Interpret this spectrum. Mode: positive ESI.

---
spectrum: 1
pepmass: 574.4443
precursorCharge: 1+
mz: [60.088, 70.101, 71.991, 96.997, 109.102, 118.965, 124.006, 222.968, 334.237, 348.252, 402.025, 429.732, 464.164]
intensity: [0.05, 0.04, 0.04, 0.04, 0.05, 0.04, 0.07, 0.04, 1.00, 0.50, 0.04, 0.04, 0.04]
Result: C33H61NNaO5+; most likely C33H61NO5 as [M+Na]+. No structure assigned. Likely class: Carboxylic acids and derivatives. This scan alone may not settle the call. Eluted at 23.7 min.
Chance of each structure for C33H61NO5 [M+Na]+: CC(C)CCCCCCCC=CCCC(=O)OC(CCCCCCCCCCC(C)C)CC(=O)NCC(=O)O 0.21; 2-[8-[(Z)-pentadec-9-enoyl]oxyhexadecanoylamino]acetic acid, CCCCCC=CCCCCCCCC(=O)OC(CCCCCCCC)CCCCCCC(=O)NCC(=O)O 0.12; not listed 0.67
Peaks: m/z 334.237 C20H32NO3+; m/z 348.252 C19H35NNaO3+

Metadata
Source given for the study: environmental samples
MS platform: Q Exactive
Study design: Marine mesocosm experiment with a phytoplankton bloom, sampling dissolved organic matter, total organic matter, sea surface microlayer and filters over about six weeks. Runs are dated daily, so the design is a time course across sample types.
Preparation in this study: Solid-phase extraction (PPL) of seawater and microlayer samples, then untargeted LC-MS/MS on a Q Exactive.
Extract: solid-phase extraction (PPL)
Material: total organic matter
Setting: seaspray mesocosm
Data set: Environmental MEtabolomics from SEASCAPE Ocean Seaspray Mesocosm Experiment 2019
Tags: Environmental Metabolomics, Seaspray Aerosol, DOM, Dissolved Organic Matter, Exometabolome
